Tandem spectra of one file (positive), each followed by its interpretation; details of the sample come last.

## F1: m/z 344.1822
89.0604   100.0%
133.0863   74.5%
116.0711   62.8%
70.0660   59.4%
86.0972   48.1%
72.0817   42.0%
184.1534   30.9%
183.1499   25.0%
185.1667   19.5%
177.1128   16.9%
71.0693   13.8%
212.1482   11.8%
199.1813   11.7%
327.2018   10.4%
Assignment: Likely formula C15H25N3O6 ([M+H]+, ion C15H26N3O6+). Elutes at 11.0 min.
Peak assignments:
- m/z 199.1813 C11H23N2O+
- m/z 185.1667 C10H21N2O+
- m/z 183.1499 C10H19N2O+
- m/z 177.1128 C8H17O4+
- m/z 133.0863 C6H13O3+
- m/z 116.0711 C5H10NO2+
- m/z 89.0604 C4H9O2+
- m/z 86.0972 C5H12N+
- m/z 72.0817 C4H10N+
- m/z 70.0660 C4H8N+

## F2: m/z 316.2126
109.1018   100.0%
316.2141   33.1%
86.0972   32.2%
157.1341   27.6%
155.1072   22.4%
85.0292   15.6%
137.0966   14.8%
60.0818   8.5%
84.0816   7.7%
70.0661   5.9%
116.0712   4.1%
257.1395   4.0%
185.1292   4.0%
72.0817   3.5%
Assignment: A weak lead: CAR 9:1;O, C16H29NO5, [M+H]+. Elutes at 10.7 min.
Peak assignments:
- m/z 316.2141 C16H30NO5+ precursor
- m/z 257.1395 C13H21O5+ (C3H9N lost)
- m/z 155.1072 C9H15O2+
- m/z 137.0966 C9H13O+
- m/z 116.0712 C5H10NO2+
- m/z 109.1018 C8H13+
- m/z 86.0972 C5H12N+
- m/z 85.0292 C4H5O2+
- m/z 84.0816 C5H10N+
- m/z 70.0661 C4H8N+
- m/z 60.0818 C3H10N+

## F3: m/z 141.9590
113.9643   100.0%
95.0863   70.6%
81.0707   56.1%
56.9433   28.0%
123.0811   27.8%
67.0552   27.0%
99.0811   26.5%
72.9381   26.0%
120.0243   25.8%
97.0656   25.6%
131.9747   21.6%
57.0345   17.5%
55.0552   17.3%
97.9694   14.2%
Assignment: Probably not a sample metabolite as such: iron adduct ion, FeC3H4NO2+. Elutes at 11.1 min.

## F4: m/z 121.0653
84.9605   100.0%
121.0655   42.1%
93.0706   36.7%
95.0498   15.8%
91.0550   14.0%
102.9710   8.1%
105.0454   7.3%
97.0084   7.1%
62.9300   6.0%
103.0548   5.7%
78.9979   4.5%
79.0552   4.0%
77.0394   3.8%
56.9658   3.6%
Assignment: Composition C8H9O+; not identified further. This ion alone may not settle the call. Elutes at 10.9 min.

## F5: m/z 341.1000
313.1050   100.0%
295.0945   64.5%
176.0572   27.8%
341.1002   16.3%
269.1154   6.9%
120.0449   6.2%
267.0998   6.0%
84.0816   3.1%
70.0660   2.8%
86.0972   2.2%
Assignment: Tentatively Nc1nc2ncc(CN(C=O)c3ccc(C(=O)O)cc3)nc2c(=O)[nH]1 (C15H12N6O4, [M+H]+). Elutes at 10.7 min.
Peak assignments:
- m/z 341.1002 C15H13N6O4+ precursor
- m/z 313.1050 C14H13N6O3+ (CO lost)
- m/z 295.0945 C14H11N6O2+ (CH2O2 lost)
- m/z 269.1154 C13H13N6O+ (C2O3 lost)
- m/z 267.0998 C13H11N6O+ (C2H2O3 lost)
- m/z 176.0572 C7H6N5O+
- m/z 120.0449 C7H6NO+
Possible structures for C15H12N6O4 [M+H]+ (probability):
- 0.56 Nc1nc2ncc(CN(C=O)c3ccc(C(=O)O)cc3)nc2c(=O)[nH]1
- 0.05 Nc1nc2ncc(CNc3ccc(C(=O)C(=O)O)cc3)nc2c(=O)[nH]1
- 0.39 other

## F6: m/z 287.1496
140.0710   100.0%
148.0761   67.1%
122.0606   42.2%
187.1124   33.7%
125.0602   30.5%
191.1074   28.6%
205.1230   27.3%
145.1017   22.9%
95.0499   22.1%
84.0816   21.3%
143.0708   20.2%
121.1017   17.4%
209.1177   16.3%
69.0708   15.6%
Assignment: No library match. No confident formula. Low-mass fragments fit 143.0708 C7H11O3+, 125.0602 C7H9O2+, 122.0606 C7H8NO+, 121.1017 C9H13+, 95.0499 C6H7O+, 84.0816 C5H10N+, 69.0708 C5H9+. Commonly read as 84.0816 (lysine or pipecolate immonium), though other structures fit. Elutes at 11.0 min.

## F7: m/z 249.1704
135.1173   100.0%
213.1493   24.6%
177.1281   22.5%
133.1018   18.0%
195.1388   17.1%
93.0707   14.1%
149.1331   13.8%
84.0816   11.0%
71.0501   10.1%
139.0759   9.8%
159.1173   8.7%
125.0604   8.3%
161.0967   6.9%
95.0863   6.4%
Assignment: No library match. No confident formula. Mass differences fit 2 H2O to 213.1493, 3 H2O to 195.1388. Low-mass fragments fit 84.0816 C5H10N+, 71.0501 C4H7O+. Elutes at 11.1 min.

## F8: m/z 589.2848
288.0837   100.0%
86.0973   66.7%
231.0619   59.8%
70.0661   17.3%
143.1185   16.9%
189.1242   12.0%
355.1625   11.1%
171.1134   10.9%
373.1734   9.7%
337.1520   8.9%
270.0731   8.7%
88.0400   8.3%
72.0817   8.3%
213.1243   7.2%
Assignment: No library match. No confident formula. Low-mass fragments fit 143.1185 C7H15N2O+, 88.0400 C3H6NO2+, 86.0973 C5H12N+, 72.0817 C4H10N+, 70.0661 C4H8N+. Commonly read as 86.0973 (leucine or isoleucine immonium), 70.0661 (proline immonium), though other structures fit. Elutes at 11.1 min.

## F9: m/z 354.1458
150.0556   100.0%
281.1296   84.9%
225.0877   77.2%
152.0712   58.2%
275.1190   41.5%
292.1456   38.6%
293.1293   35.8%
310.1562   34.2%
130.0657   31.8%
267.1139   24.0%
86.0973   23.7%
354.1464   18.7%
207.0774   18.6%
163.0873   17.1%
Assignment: Likely formula C19H19N3O4 ([M+H]+, ion C19H20N3O4+). Elutes at 11.0 min.
Peak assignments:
- m/z 354.1464 C19H20N3O4+ precursor
- m/z 310.1562 C18H20N3O2+ (CO2 lost)
- m/z 293.1293 C18H17N2O2+ (CH3NO2 lost)
- m/z 292.1456 C18H18N3O+ (CH2O3 lost)
- m/z 281.1296 C17H17N2O2+ (C2H3NO2 lost)
- m/z 275.1190 C18H15N2O+ (CH5NO3 lost)
- m/z 267.1139 C16H15N2O2+ (C3H5NO2 lost)
- m/z 225.0877 C10H13N2O4+
- m/z 207.0774 C10H11N2O3+
- m/z 163.0873 C9H11N2O+
- m/z 152.0712 C8H10NO2+
- m/z 150.0556 C8H8NO2+
- m/z 130.0657 C9H8N+
- m/z 86.0973 C5H12N+
Possible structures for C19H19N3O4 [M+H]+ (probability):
- 0.46 Cc1ncc(CO)c(C2NC(C(=O)O)Cc3c2[nH]c2ccccc32)c1O
- 0.09 Cc1ncc(CO)c(C=NC(Cc2c[nH]c3ccccc23)C(=O)O)c1O
- 0.03 O=C(O)C1=CC(=CC=NC(Cc2c[nH]c3ccccc23)C(=O)O)CCN1
- 0.42 other

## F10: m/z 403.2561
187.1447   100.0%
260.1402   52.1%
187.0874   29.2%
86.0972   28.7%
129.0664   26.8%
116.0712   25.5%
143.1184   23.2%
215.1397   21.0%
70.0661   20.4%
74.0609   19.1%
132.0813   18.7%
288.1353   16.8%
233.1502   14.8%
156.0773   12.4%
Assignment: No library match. Ranked ion formulas (unconfirmed): C18H35N4O6+ (score 0.41, explains 88%). Low-mass fragments fit 156.0773 C6H10N3O2+, 143.1184 C7H15N2O+, 132.0813 C9H10N+, 129.0664 C5H9N2O2+, 116.0712 C5H10NO2+, 86.0972 C5H12N+, 74.0609 C3H8NO+, 70.0661 C4H8N+. Commonly read as 86.0972 (leucine or isoleucine immonium), 70.0661 (proline immonium), though other structures fit. Elutes at 10.8 min.

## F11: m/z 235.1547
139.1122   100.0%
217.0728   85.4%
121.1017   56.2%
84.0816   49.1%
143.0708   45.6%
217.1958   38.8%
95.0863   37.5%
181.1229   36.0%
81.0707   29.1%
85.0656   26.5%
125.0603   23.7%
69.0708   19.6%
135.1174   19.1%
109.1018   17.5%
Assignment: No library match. No confident formula. Mass differences fit 3 H2O to 181.1229. Low-mass fragments fit 85.0656 C5H9O+, 84.0816 C5H10N+, 69.0708 C5H9+. Commonly read as 84.0816 (lysine or pipecolate immonium), though other structures fit. Elutes at 10.8 min.

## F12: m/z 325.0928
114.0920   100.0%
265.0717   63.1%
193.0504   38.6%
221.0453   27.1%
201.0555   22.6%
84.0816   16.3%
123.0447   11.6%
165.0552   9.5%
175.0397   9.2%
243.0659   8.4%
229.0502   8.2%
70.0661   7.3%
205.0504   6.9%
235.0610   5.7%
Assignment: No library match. No confident formula. Mass differences fit C2H4O2 to 265.0717, C5H8O4 to 193.0504. Low-mass fragments fit 123.0447 C7H7O2+, 114.0920 C6H12NO+, 84.0816 C5H10N+, 70.0661 C4H8N+. Commonly read as 84.0816 (lysine or pipecolate immonium), though other structures fit. Elutes at 11.0 min.

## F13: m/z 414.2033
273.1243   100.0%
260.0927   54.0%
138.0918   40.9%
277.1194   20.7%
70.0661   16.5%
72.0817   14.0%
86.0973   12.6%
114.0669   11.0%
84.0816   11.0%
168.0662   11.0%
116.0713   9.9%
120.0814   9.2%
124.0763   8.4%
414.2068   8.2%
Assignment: Likely formula C22H27N3O5 ([M+H]+, ion C22H28N3O5+). A better scan would help confirm this. Elutes at 10.8 min.
Peak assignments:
- m/z 414.2068 C22H28N3O5+ precursor
- m/z 277.1194 C14H17N2O4+
- m/z 273.1243 C15H17N2O3+
- m/z 260.0927 C14H14NO4+
- m/z 168.0662 C8H10NO3+
- m/z 138.0918 C8H12NO+
- m/z 124.0763 C7H10NO+
- m/z 120.0814 C8H10N+
- m/z 116.0713 C5H10NO2+
- m/z 114.0669 C4H8N3O+
- m/z 86.0973 C5H12N+
- m/z 84.0816 C5H10N+
- m/z 72.0817 C4H10N+
- m/z 70.0661 C4H8N+
Possible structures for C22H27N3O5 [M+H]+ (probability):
- 0.09 Phe-Thr-Phe, CC(O)C(NC(=O)C(N)Cc1ccccc1)C(=O)NC(Cc1ccccc1)C(=O)O
- 0.03 Thr-Phe-Phe, CC(O)C(N)C(=O)NC(Cc1ccccc1)C(=O)NC(Cc1ccccc1)C(=O)O
- 0.88 other

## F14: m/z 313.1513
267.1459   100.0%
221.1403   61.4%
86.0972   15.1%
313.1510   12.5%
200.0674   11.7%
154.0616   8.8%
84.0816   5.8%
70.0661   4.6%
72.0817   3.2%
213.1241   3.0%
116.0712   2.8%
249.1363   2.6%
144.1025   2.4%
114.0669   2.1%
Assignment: Ion formula probably C13H21N4O5+. Class: Carboxylic acids and derivatives. Possibly formed in the source. Elutes at 10.9 min.
Peak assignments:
- m/z 313.1510 C13H21N4O5+ precursor
- m/z 267.1459 C12H19N4O3+ (CH2O2 lost)
- m/z 200.0674 C7H10N3O4+
- m/z 154.0616 C6H8N3O2+
- m/z 86.0972 C5H12N+
- m/z 84.0816 C5H10N+
- m/z 70.0661 C4H8N+

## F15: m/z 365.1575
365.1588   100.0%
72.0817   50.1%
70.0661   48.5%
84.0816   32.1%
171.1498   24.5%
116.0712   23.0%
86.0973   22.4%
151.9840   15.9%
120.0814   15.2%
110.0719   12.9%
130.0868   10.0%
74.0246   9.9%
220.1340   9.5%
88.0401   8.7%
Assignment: Ion formula probably C15H21N6O5+. The call may need more than this one scan. Elutes at 10.9 min.
Peak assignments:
- m/z 365.1588 C15H21N6O5+ precursor
- m/z 130.0868 C6H12NO2+
- m/z 120.0814 C8H10N+
- m/z 116.0712 C5H10NO2+
- m/z 110.0719 C5H8N3+
- m/z 88.0401 C3H6NO2+
- m/z 86.0973 C5H12N+
- m/z 84.0816 C5H10N+
- m/z 74.0246 C2H4NO2+
- m/z 72.0817 C4H10N+
- m/z 70.0661 C4H8N+

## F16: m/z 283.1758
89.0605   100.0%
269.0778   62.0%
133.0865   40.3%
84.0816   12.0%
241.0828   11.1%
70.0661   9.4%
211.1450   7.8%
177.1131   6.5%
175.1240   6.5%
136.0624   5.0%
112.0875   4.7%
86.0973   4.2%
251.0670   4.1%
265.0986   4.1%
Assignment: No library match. No confident formula. Low-mass fragments fit 133.0865 C6H13O3+, 89.0605 C4H9O2+, 84.0816 C5H10N+, 70.0661 C4H8N+. Commonly read as 133.0865 (polyethylene glycol unit), 89.0605 (polyethylene glycol unit), though other structures fit. Elutes at 11.0 min.

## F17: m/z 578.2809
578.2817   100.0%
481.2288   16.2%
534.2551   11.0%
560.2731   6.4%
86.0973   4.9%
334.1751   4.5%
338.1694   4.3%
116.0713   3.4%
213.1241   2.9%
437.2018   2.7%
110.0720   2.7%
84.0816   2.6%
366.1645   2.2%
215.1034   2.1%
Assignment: Likely formula C25H41N5O9 ([M+Na]+, ion C25H41N5NaO9+). Class: Polypeptides. Elutes at 11.0 min.
Peak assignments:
- m/z 578.2817 C25H41N5NaO9+ precursor
- m/z 560.2731 C25H39N5NaO8+ (H2O lost)
- m/z 534.2551 C23H37N5NaO8+ (C2H4O lost)
- m/z 481.2288 C20H34N4NaO8+ (C5H7NO lost)
- m/z 437.2018 C18H30N4NaO7+
- m/z 215.1034 C9H15N2O4+
- m/z 213.1241 C10H17N2O3+
- m/z 116.0713 C5H10NO2+
- m/z 110.0720 C5H8N3+
- m/z 86.0973 C5H12N+
- m/z 84.0816 C5H10N+

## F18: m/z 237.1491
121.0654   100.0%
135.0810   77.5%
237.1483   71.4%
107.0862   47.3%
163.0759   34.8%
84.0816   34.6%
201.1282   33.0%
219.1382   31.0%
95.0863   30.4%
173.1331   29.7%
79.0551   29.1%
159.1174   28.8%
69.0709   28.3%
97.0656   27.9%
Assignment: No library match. No confident formula. Mass differences fit H2O to 219.1382, 2 H2O to 201.1282, CH2O2 + H2O to 173.1331. Low-mass fragments fit 173.1331 C13H17+, 159.1174 C12H15+, 135.0810 C9H11O+, 121.0654 C8H9O+, 107.0862 C8H11+, 97.0656 C6H9O+, 95.0863 C7H11+, 84.0816 C5H10N+, 79.0551 C6H7+, 69.0709 C5H9+. Commonly read as 84.0816 (lysine or pipecolate immonium), though other structures fit. Elutes at 11.1 min.

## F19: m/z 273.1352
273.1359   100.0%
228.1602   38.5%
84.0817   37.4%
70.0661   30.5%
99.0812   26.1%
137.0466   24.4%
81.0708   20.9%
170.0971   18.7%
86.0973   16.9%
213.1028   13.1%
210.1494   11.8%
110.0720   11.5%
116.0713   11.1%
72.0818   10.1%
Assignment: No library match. No confident formula. Low-mass fragments fit 170.0971 C12H12N+, 137.0466 C5H5N4O+, 116.0713 C5H10NO2+, 110.0720 C5H8N3+, 99.0812 C6H11O+, 86.0973 C5H12N+, 84.0817 C5H10N+, 81.0708 C6H9+, 72.0818 C4H10N+, 70.0661 C4H8N+. Commonly read as 110.0720 (histidine immonium), 86.0973 (leucine or isoleucine immonium), 84.0817 (lysine or pipecolate immonium), though other structures fit. Elutes at 11.1 min.

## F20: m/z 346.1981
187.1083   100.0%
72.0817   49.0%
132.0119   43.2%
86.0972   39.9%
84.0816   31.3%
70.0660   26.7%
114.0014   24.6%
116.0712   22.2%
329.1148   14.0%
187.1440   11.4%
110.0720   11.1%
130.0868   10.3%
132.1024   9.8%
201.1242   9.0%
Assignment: Ion formula probably C15H28N3O6+. Elutes at 11.1 min.
Peak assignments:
- m/z 201.1242 C9H17N2O3+
- m/z 187.1083 C8H15N2O3+
- m/z 132.1024 C6H14NO2+
- m/z 130.0868 C6H12NO2+
- m/z 116.0712 C5H10NO2+
- m/z 110.0720 C5H8N3+
- m/z 86.0972 C5H12N+
- m/z 84.0816 C5H10N+
- m/z 72.0817 C4H10N+
- m/z 70.0660 C4H8N+
Possible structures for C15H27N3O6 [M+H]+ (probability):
- 0.14 Val-Asp-Leu, CC(C)CC(NC(=O)C(CC(=O)O)NC(=O)C(N)C(C)C)C(=O)O
- 0.11 Val-Asp-Ile, CCC(C)C(NC(=O)C(CC(=O)O)NC(=O)C(N)C(C)C)C(=O)O
- 0.06 Asp-Val-Leu, CC(C)CC(NC(=O)C(NC(=O)C(N)CC(=O)O)C(C)C)C(=O)O
- 0.05 Asp-Val-Ile, CCC(C)C(NC(=O)C(NC(=O)C(N)CC(=O)O)C(C)C)C(=O)O
- 0.64 other

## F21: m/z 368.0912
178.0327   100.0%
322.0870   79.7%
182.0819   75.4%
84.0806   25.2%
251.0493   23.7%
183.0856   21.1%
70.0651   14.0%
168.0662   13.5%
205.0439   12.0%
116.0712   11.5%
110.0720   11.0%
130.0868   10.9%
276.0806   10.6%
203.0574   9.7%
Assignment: Ion formula probably C15H18N3O6S+. Elutes at 10.9 min.
Peak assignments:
- m/z 322.0870 C14H16N3O4S+ (CH2O2 lost)
- m/z 276.0806 C13H14N3O2S+ (C2H4O4 lost)
- m/z 251.0493 C11H11N2O3S+
- m/z 205.0439 C10H9N2OS+
- m/z 182.0819 C9H12NO3+
- m/z 178.0327 C9H8NOS+
- m/z 168.0662 C8H10NO3+
- m/z 130.0868 C6H12NO2+
- m/z 116.0712 C5H10NO2+
- m/z 110.0720 C5H8N3+
- m/z 84.0806 C5H10N+
- m/z 70.0651 C4H8N+

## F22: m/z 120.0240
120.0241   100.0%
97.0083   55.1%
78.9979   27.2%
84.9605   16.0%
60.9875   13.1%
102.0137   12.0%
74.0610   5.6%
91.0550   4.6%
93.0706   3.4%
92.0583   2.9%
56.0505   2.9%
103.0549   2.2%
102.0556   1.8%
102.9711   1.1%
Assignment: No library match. No confident formula. Mass differences fit H2O to 102.0137. Elutes at 10.8 min.

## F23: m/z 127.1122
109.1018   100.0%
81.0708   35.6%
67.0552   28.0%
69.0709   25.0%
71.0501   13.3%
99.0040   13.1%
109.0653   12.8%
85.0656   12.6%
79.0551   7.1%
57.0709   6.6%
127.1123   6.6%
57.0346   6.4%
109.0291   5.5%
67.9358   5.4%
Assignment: Likely formula C8H14O ([M+H]+, ion C8H15O+). Elutes at 11.0 min.
Peak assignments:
- m/z 127.1123 C8H15O+ precursor
- m/z 109.1018 C8H13+ (H2O lost)
- m/z 85.0656 C5H9O+ (C3H6 lost)
- m/z 81.0708 C6H9+ (C2H6O lost)
- m/z 79.0551 C6H7+ (C2H8O lost)
- m/z 71.0501 C4H7O+ (C4H8 lost)
- m/z 69.0709 C5H9+ (C3H6O lost)
- m/z 67.0552 C5H7+ (C3H8O lost)
- m/z 57.0709 C4H9+ (C4H6O lost)
- m/z 57.0346 C3H5O+ (C5H10 lost)

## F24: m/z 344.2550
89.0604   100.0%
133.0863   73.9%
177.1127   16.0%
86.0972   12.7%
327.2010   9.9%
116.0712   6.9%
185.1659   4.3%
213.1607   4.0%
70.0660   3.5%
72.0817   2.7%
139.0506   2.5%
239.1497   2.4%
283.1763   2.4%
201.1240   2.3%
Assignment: [M+H]+ of C17H33N3O4; a weak lead is Val-Leu-Ile, CCC(C)C(NC(=O)C(CC(C)C)NC(=O)C(N)C(C)C)C(=O)O or something close to it. Elutes at 11.0 min.
Peak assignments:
- m/z 213.1607 C11H21N2O2+
- m/z 185.1659 C10H21N2O+
- m/z 116.0712 C5H10NO2+
- m/z 86.0972 C5H12N+

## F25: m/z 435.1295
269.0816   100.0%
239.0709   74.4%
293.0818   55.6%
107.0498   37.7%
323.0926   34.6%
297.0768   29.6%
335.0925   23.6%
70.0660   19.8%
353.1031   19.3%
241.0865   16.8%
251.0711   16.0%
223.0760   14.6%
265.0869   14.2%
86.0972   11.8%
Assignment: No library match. No confident formula. Low-mass fragments fit 107.0498 C7H7O+, 86.0972 C5H12N+, 70.0660 C4H8N+. Commonly read as 70.0660 (proline immonium), though other structures fit. Elutes at 10.8 min.

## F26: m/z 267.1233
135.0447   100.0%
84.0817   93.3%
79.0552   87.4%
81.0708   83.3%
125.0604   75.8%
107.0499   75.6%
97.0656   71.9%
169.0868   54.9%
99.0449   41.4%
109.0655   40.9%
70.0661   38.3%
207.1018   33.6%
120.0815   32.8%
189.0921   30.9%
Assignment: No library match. No confident formula. Mass differences fit C2H4O2 to 207.1018. Low-mass fragments fit 125.0604 C7H9O2+, 120.0815 C8H10N+, 109.0655 C7H9O+, 107.0499 C7H7O+, 99.0449 C5H7O2+, 97.0656 C6H9O+, 84.0817 C5H10N+, 81.0708 C6H9+, 79.0552 C6H7+, 70.0661 C4H8N+. Commonly read as 120.0815 (phenylalanine immonium), 84.0817 (lysine or pipecolate immonium), 70.0661 (proline immonium), though other structures fit. Elutes at 10.8 min.

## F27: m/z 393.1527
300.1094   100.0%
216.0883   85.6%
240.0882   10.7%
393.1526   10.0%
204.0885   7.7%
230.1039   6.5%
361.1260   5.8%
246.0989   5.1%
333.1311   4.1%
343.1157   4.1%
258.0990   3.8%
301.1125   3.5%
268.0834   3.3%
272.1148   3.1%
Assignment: Tentatively COC(=O)NC(C(=O)OC)C(O)Cc1c(C)nc2n(C)c3nc[nH]c3c(=O)n12 (C16H20N6O6, [M+H]+). Class: Carboxylic acids and derivatives. Elutes at 11.0 min.
Peak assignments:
- m/z 393.1526 C16H21N6O6+ precursor
- m/z 361.1260 C15H17N6O5+ (CH4O lost)
- m/z 343.1157 C15H15N6O4+ (CH6O2 lost)
- m/z 333.1311 C14H17N6O4+ (C2H4O2 lost)
- m/z 300.1094 C11H16N4O6+•
- m/z 240.0882 C11H14NO5+
Possible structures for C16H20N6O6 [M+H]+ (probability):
- 0.67 COC(=O)NC(C(=O)OC)C(O)Cc1c(C)nc2n(C)c3nc[nH]c3c(=O)n12
- 0.03 COC(=O)NC(CC(O)c1c(C)nc2n(C)c3nc[nH]c3c(=O)n12)C(=O)OC (in silico)
- 0.30 other

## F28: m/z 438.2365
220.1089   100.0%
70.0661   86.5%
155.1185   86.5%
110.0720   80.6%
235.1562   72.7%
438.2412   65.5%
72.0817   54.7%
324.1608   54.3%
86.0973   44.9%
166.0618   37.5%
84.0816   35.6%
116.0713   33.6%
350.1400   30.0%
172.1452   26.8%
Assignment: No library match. No confident formula. Mass differences fit C8H13NO5 to 235.1562. Low-mass fragments fit 172.1452 C8H18N3O+, 155.1185 C8H15N2O+, 116.0713 C5H10NO2+, 110.0720 C5H8N3+, 86.0973 C5H12N+, 84.0816 C5H10N+, 72.0817 C4H10N+, 70.0661 C4H8N+. Commonly read as 110.0720 (histidine immonium), 86.0973 (leucine or isoleucine immonium), 84.0816 (lysine or pipecolate immonium), though other structures fit. Elutes at 11.1 min.

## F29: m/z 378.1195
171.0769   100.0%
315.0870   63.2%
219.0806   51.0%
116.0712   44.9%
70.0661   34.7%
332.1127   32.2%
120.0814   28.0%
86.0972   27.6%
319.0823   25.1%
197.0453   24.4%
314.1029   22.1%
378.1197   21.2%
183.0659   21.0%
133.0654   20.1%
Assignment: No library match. No confident formula. Low-mass fragments fit 171.0769 C7H11N2O3+, 120.0814 C8H10N+, 116.0712 C5H10NO2+, 86.0972 C5H12N+, 70.0661 C4H8N+. Commonly read as 120.0814 (phenylalanine immonium), 86.0972 (leucine or isoleucine immonium), 70.0661 (proline immonium), though other structures fit. Elutes at 10.8 min.

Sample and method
Source given for the study: C57BL/6
Instrument: Q-Exactive
Study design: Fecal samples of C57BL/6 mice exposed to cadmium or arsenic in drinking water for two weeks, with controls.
Method: nanoLC Q-Exactive positive DDA
Project: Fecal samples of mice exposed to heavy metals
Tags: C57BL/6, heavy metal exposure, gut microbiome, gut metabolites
